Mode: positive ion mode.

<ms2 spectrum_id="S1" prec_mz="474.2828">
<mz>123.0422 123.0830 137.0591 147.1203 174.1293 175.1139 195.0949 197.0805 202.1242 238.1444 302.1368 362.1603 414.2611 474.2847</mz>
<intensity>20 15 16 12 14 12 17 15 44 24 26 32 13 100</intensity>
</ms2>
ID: Mass differences fit C2H4O2 to 414.2611. By mass alone: 174.1293 C12H16N+. RT 5.8 min.

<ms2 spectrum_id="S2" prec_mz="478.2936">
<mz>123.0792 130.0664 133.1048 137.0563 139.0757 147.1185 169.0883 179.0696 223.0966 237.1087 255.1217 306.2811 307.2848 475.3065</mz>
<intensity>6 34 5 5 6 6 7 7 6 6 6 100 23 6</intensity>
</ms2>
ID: [M+H]+ of C23H44NO7P; a weak lead is GP-NAE 18:2, CCCCCC=CCC=CCCCCCCCC(=O)NCCOP(=O)(O)OCC(O)CO or something close to it. Class: Glycerophospholipids. Confidence 0.54. RT 4.9 min.
Peaks:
- m/z 130.0664 C9H8N+
- m/z 139.0757 C8H11O2+
- m/z 147.1185 C11H15+
- m/z 169.0883 C9H13O3+
- m/z 223.0966 C12H15O4+
- m/z 306.2811 C20H36NO+
Possible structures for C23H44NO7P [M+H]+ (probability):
- 0.54 GP-NAE 18:2, CCCCCC=CCC=CCCCCCCCC(=O)NCCOP(=O)(O)OCC(O)CO
- 0.06 CCCCCC=CCC=CCCCCCCCC(=O)C(CN)OP(=O)(O)OCC(O)CO
- 0.40 none of these

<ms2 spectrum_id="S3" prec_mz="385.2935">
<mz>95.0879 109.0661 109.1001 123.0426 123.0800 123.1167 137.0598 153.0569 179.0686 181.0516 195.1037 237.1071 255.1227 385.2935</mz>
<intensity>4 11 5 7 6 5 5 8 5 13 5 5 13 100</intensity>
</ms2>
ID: Unassigned. RT 5.6 min.

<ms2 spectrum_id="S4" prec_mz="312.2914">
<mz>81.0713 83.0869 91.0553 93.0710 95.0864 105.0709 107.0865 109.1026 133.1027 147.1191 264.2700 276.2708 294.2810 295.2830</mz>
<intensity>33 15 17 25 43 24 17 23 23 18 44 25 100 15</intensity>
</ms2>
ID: Tentatively the lipid SPB 19:2;O2 (C19H37NO2, [M+H]+). Confidence 0.68. RT 4.5 min.
Peaks:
- m/z 81.0713 C6H9+
- m/z 83.0869 C6H11+
- m/z 91.0553 C7H7+
- m/z 93.0710 C7H9+
- m/z 95.0864 C7H11+
- m/z 105.0709 C8H9+
- m/z 107.0865 C8H11+
- m/z 109.1026 C8H13+
- m/z 133.1027 C10H13+
- m/z 147.1191 C11H15+
- m/z 264.2700 C18H34N+ (CH4O2 lost)
- m/z 276.2708 C19H34N+ (2 H2O lost)
- m/z 294.2810 C19H36NO+ (H2O lost)

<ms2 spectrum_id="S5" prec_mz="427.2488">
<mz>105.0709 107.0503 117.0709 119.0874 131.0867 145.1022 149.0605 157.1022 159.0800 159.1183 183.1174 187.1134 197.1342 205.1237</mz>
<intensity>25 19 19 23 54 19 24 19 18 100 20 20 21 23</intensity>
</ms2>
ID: Tentative composition C26H35O5+. This scan alone may not settle the call. Confidence 0.70. RT 4.5 min.
Peaks:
- m/z 105.0709 C8H9+
- m/z 107.0503 C7H7O+
- m/z 117.0709 C9H9+
- m/z 119.0874 C9H11+
- m/z 131.0867 C10H11+
- m/z 145.1022 C11H13+
- m/z 149.0605 C9H9O2+
- m/z 157.1022 C12H13+
- m/z 159.1183 C12H15+
- m/z 183.1174 C14H15+
- m/z 187.1134 C13H15O+
- m/z 197.1342 C15H17+
- m/z 205.1237 C13H17O2+

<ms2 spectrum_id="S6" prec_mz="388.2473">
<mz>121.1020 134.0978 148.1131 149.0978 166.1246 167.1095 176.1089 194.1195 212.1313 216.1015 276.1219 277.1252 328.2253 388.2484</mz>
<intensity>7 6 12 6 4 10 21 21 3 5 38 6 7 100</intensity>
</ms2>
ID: Mass differences fit C2H4O2 to 328.2253. By mass alone: 166.1246 C10H16NO+, 149.0978 C10H13O+, 148.1131 C10H14N+, 134.0978 C9H12N+, 121.1020 C9H13+. RT 5.8 min.

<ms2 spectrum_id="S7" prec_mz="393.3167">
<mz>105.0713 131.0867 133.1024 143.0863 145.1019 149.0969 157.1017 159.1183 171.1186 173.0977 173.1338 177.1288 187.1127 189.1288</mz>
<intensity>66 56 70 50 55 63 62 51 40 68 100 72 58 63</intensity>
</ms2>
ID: Tentative composition C28H41O+. Class: Steroids and steroid derivatives. Confidence 0.66. RT 5.5 min.
Peaks:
- m/z 105.0713 C8H9+
- m/z 131.0867 C10H11+
- m/z 133.1024 C10H13+
- m/z 143.0863 C11H11+
- m/z 145.1019 C11H13+
- m/z 149.0969 C10H13O+
- m/z 157.1017 C12H13+
- m/z 159.1183 C12H15+
- m/z 171.1186 C13H15+
- m/z 173.0977 C12H13O+
- m/z 173.1338 C13H17+
- m/z 177.1288 C12H17O+
- m/z 187.1127 C13H15O+
- m/z 189.1288 C13H17O+
Possible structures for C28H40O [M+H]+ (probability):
- 0.30 Ergosta-4,6,8(14),22-tetraen-3-one, CC(C)C(C)C=CC(C)C1CCC2=C3C=CC4=CC(=O)CCC4(C)C3CCC21C
- 0.70 none of these

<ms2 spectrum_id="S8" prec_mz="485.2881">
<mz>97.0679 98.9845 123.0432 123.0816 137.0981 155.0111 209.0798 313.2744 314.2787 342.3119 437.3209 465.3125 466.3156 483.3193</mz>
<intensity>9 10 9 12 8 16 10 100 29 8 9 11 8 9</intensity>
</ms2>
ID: Probably LPG 16:0, C22H45O9P, as [M+H]+. Confidence 0.76. RT 5.4 min.
Peaks:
- m/z 98.9845 H4O4P+
- m/z 123.0816 C8H11O+
- m/z 137.0981 C9H13O+
- m/z 155.0111 C3H8O5P+
- m/z 313.2744 C19H37O3+

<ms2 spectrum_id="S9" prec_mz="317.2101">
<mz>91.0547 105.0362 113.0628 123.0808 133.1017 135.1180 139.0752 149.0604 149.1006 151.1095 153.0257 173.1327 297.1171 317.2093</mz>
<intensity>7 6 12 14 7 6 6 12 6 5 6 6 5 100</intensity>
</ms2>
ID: Tentative composition C18H30NaO3+. Confidence 0.56. RT 5.3 min.
Peaks:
- m/z 91.0547 C7H7+
- m/z 123.0808 C8H11O+
- m/z 133.1017 C10H13+
- m/z 135.1180 C10H15+
- m/z 149.0604 C9H9O2+
- m/z 151.1095 C8H16NaO+
- m/z 317.2093 C18H30NaO3+ precursor

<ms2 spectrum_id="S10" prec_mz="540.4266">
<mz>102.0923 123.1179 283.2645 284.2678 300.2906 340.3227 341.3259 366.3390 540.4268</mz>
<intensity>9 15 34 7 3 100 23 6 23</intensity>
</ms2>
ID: Likely formula C31H57NO6 ([M+H]+, ion C31H58NO6+). Class: Fatty Acyls. Confidence 0.81. RT 5.3 min.
Peaks:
- m/z 102.0923 C5H12NO+
- m/z 123.1179 C9H15+
- m/z 283.2645 C18H35O2+
- m/z 340.3227 C21H42NO2+
- m/z 366.3390 C23H44NO2+
- m/z 540.4268 C31H58NO6+ precursor
Possible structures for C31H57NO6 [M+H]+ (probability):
- 0.23 CCCCCCCCCCCCCCCC(=O)OCCN1C(C)(C)CC(OC(=O)CCC(=O)O)CC1(C)C (in silico)
- 0.77 none of these

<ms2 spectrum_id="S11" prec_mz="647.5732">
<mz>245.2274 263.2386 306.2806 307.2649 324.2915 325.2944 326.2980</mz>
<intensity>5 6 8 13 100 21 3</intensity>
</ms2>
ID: Tentative composition C40H75N2O4+. Confidence 0.62. RT 5.5 min.
Peaks:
- m/z 245.2274 C18H29+
- m/z 263.2386 C18H31O+
- m/z 306.2806 C20H36NO+
- m/z 307.2649 C20H35O2+
- m/z 324.2915 C20H38NO2+

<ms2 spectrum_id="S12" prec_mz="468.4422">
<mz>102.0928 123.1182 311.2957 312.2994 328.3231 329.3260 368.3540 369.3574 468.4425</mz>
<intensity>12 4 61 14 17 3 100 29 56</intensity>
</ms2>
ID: [M+H]+ of C29H57NO3; a weak lead is CCCCCCCCCCCCCCCCCC(=O)OCCN1C(C)(C)CC(O)CC1(C)C or something close to it. Class: Fatty Acyls. Confidence 0.63. RT 5.5 min.
Peaks:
- m/z 102.0928 C5H12NO+
- m/z 123.1182 C9H15+
- m/z 311.2957 C20H39O2+
- m/z 328.3231 C20H42NO2+
- m/z 368.3540 C23H46NO2+
- m/z 468.4425 C29H58NO3+ precursor
Possible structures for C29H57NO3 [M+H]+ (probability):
- 0.63 CCCCCCCCCCCCCCCCCC(=O)OCCN1C(C)(C)CC(O)CC1(C)C
- 0.37 none of these

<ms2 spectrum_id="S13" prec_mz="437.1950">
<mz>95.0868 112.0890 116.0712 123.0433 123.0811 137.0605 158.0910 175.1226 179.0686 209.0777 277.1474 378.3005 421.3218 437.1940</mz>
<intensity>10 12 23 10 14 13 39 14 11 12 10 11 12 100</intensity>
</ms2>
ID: Tentative composition C24H30NaO6+. This scan alone may not settle the call. RT 4.6 min.

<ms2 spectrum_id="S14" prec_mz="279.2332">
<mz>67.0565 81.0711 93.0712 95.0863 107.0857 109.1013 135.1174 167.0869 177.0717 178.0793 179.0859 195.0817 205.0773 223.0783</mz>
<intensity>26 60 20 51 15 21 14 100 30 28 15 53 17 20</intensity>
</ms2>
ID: The ion is C18H31O2+. This scan alone may not settle the call. Some main peaks are unassigned, so the spectrum may be mixed. RT 5.0 min.

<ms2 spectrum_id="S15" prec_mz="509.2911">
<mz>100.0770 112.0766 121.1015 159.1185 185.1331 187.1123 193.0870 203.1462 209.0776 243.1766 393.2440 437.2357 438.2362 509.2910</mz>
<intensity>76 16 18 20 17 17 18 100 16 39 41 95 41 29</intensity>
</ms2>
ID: Tentative composition C29H42NaO6+. This ion alone may not settle the call. Confidence 0.70. RT 4.6 min.
Peaks:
- m/z 121.1015 C9H13+
- m/z 159.1185 C12H15+
- m/z 185.1331 C14H17+
- m/z 187.1123 C13H15O+
- m/z 193.0870 C11H13O3+
- m/z 203.1462 C14H19O+
- m/z 243.1766 C17H23O+
- m/z 509.2910 C29H42NaO6+ precursor

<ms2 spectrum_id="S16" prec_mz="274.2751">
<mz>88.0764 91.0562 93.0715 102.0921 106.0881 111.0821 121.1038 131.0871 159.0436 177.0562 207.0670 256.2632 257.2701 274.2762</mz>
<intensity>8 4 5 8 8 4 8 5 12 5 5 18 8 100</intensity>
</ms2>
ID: The ion is C16H36NO2+. This scan alone may not settle the call. RT 4.1 min.

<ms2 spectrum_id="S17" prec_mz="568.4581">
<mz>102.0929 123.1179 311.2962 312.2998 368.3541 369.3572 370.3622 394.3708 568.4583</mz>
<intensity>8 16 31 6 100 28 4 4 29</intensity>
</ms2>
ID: Likely formula C33H61NO6 ([M+H]+, ion C33H62NO6+). Confidence 0.85. RT 5.6 min.
Peaks:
- m/z 102.0929 C5H12NO+
- m/z 123.1179 C9H15+
- m/z 311.2962 C20H39O2+
- m/z 368.3541 C23H46NO2+
- m/z 394.3708 C25H48NO2+
- m/z 568.4583 C33H62NO6+ precursor
Possible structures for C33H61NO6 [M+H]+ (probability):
- 0.21 CCCCCCCCCCCCCCCCCC(=O)OCCN1C(C)(C)CC(OC(=O)CCC(=O)O)CC1(C)C (in silico)
- 0.79 none of these

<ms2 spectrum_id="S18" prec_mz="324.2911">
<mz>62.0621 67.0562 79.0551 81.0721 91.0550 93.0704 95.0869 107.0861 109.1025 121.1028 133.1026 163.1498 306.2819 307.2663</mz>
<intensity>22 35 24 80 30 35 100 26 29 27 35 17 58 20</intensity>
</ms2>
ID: Likely formula C20H37NO2 ([M+H]+, ion C20H38NO2+). Confidence 0.96. RT 5.6 min.
Peaks:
- m/z 79.0551 C6H7+
- m/z 91.0550 C7H7+
- m/z 93.0704 C7H9+
- m/z 95.0869 C7H11+
- m/z 107.0861 C8H11+
- m/z 109.1025 C8H13+
- m/z 121.1028 C9H13+
- m/z 133.1026 C10H13+
- m/z 163.1498 C12H19+
- m/z 306.2819 C20H36NO+ (H2O lost)
- m/z 307.2663 C20H35O2+ (NH3 lost)

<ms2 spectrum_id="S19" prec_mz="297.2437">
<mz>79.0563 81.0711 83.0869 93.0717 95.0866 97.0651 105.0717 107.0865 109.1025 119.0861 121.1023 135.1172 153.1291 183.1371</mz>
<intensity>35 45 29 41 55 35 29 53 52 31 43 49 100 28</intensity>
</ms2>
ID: Tentatively the lipid FA 18:2;O (C18H32O3, [M+H]+). Confidence 0.52. RT 5.4 min.
Peaks:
- m/z 81.0711 C6H9+
- m/z 83.0869 C6H11+
- m/z 93.0717 C7H9+
- m/z 95.0866 C7H11+
- m/z 97.0651 C6H9O+
- m/z 105.0717 C8H9+
- m/z 107.0865 C8H11+
- m/z 109.1025 C8H13+
- m/z 119.0861 C9H11+
- m/z 121.1023 C9H13+
- m/z 135.1172 C10H15+
- m/z 153.1291 C10H17O+

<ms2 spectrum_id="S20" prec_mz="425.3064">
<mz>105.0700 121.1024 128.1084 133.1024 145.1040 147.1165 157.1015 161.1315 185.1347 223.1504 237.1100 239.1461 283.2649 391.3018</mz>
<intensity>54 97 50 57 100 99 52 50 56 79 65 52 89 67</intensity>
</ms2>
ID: Tentative composition C28H41O3+. RT 5.5 min.

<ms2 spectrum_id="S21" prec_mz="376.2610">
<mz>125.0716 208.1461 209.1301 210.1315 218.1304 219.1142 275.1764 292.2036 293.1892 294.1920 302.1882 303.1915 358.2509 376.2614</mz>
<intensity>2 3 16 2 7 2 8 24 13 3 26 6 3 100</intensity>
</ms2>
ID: [M+H]+ of C21H33N3O3, probably CC(C)(C)C(=O)Nc1cc(NC(=O)C(C)(C)C)cc(NC(=O)C(C)(C)C)c1. Class: Benzene and substituted derivatives. Confidence 0.71. RT 4.4 min.
Peaks:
- m/z 125.0716 C6H9N2O+
- m/z 208.1461 C11H18N3O+
- m/z 209.1301 C11H17N2O2+
- m/z 218.1304 C12H16N3O+
- m/z 219.1142 C12H15N2O2+
- m/z 275.1764 C16H23N2O2+ from *c1cc(NC(=O)C(C)(C)C)cc(NC(=O)C(C)(C)C)c1
- m/z 292.2036 C16H26N3O2+ from *Nc1cc(NC(=O)C(C)(C)C)cc(NC(=O)C(C)(C)C)c1
- m/z 293.1892 C16H25N2O3+ (C5H9N lost)
- m/z 302.1882 C17H24N3O2+ (C4H10O lost)
- m/z 358.2509 C21H32N3O2+ (H2O lost)
- m/z 376.2614 C21H34N3O3+ precursor
Possible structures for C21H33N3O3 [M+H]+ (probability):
- 0.71 CC(C)(C)C(=O)Nc1cc(NC(=O)C(C)(C)C)cc(NC(=O)C(C)(C)C)c1
- 0.29 none of these

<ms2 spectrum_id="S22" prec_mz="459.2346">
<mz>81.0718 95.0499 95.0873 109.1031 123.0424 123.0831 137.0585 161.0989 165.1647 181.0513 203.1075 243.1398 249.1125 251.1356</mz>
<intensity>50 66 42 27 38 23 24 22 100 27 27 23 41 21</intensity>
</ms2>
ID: Tentative composition C24H36NaO7+. This scan alone may not settle the call. Confidence 0.71. RT 4.3 min.
Peaks:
- m/z 95.0499 C6H7O+
- m/z 95.0873 C7H11+
- m/z 109.1031 C8H13+
- m/z 165.1647 C12H21+
- m/z 181.0513 C9H9O4+
- m/z 203.1075 C13H15O2+
- m/z 243.1398 C16H19O2+

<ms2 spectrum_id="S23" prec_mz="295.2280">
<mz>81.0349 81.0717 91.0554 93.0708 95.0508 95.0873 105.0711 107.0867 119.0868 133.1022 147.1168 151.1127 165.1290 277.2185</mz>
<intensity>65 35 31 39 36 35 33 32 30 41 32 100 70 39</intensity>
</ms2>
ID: Probably FA 18:3;O, C18H30O3, as [M+H]+. Confidence 0.70. RT 5.2 min.
Peaks:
- m/z 81.0349 C5H5O+
- m/z 81.0717 C6H9+
- m/z 91.0554 C7H7+
- m/z 93.0708 C7H9+
- m/z 95.0508 C6H7O+
- m/z 95.0873 C7H11+
- m/z 105.0711 C8H9+
- m/z 107.0867 C8H11+
- m/z 119.0868 C9H11+
- m/z 133.1022 C10H13+
- m/z 147.1168 C11H15+
- m/z 151.1127 C10H15O+
- m/z 165.1290 C11H17O+
- m/z 277.2185 C18H29O2+ (H2O lost)

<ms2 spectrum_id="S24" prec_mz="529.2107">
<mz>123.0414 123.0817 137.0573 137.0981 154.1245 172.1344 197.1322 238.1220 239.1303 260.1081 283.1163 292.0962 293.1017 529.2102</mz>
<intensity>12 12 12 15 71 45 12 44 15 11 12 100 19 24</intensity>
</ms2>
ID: [M+Na]+ of C32H30N2O4, probably Asperphenamate, O=C(NC(COC(=O)C(Cc1ccccc1)NC(=O)c1ccccc1)Cc1ccccc1)c1ccccc1. Confidence 0.81. RT 5.0 min.
Peaks:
- m/z 123.0817 C8H11O+
- m/z 137.0981 C9H13O+
- m/z 154.1245 C9H16NO+
- m/z 172.1344 C9H18NO2+
- m/z 238.1220 C14H17NNaO+
- m/z 239.1303 C13H19O4+
- m/z 292.0962 C16H15NNaO3+
- m/z 529.2102 C32H30N2NaO4+ precursor
Possible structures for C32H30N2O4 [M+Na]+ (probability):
- 0.81 Asperphenamate, O=C(NC(COC(=O)C(Cc1ccccc1)NC(=O)c1ccccc1)Cc1ccccc1)c1ccccc1
- 0.19 none of these

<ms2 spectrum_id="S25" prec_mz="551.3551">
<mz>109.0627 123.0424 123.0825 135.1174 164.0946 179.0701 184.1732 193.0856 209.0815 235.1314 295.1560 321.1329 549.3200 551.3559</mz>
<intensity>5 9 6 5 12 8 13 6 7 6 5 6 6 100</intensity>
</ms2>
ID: By mass alone: 135.1174 C10H15+, 123.0825 C8H11O+. RT 5.5 min.

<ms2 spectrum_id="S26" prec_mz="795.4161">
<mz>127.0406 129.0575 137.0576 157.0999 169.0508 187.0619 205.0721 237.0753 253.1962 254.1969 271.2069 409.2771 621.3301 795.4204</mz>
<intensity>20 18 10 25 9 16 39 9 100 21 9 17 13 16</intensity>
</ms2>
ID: By mass alone: 127.0406 C6H7O3+. RT 4.4 min.

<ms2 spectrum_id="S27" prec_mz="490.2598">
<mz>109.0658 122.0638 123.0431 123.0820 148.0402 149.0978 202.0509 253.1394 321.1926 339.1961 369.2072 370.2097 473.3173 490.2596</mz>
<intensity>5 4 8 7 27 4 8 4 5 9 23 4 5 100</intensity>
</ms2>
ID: Likely formula C30H35NO5 ([M+H]+, ion C30H36NO5+). This scan alone may not settle the call. Confidence 0.71. RT 4.2 min.
Peaks:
- m/z 109.0658 C7H9O+
- m/z 123.0820 C8H11O+
- m/z 148.0402 C8H6NO2+
- m/z 149.0978 C10H13O+
- m/z 202.0509 C11H8NO3+
- m/z 339.1961 C22H27O3+
- m/z 369.2072 C23H29O4+
- m/z 490.2596 C30H36NO5+ precursor
Possible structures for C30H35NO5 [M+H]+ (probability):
- 0.12 decaturin C, CC1=CCC2C34CCC(O)(OC3)C(C)(C)C4CCC2(C)C12Cc1c(cc(-c3cccnc3)oc1=O)O2
- 0.88 none of these

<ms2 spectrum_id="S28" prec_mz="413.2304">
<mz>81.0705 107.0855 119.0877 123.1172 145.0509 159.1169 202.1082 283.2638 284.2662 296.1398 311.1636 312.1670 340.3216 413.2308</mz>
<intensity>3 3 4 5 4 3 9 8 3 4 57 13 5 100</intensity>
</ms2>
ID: Tentative composition C23H34NaO5+. This ion alone may not settle the call. Confidence 0.63. RT 4.9 min.
Peaks:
- m/z 81.0705 C6H9+
- m/z 107.0855 C8H11+
- m/z 123.1172 C9H15+
- m/z 145.0509 C6H9O4+
- m/z 311.1636 C18H24NaO3+
- m/z 413.2308 C23H34NaO5+ precursor

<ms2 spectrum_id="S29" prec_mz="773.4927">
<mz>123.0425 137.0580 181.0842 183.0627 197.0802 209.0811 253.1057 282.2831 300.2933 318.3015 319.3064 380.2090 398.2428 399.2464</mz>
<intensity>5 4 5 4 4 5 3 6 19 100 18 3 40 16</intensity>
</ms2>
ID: Tentative composition C42H66N6NaO6+. This ion alone may not settle the call. Confidence 0.61. RT 4.5 min.
Peaks:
- m/z 282.2831 C18H36NO+
- m/z 300.2933 C18H38NO2+
- m/z 318.3015 C18H40NO3+

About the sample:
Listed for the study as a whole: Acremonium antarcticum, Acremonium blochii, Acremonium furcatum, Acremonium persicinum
MS platform: impact HD
Preparation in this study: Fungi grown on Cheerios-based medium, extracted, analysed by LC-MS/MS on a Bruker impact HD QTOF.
Method: LC-MS/MS, Bruker impact HD
Medium: Cheerios-based medium
Study: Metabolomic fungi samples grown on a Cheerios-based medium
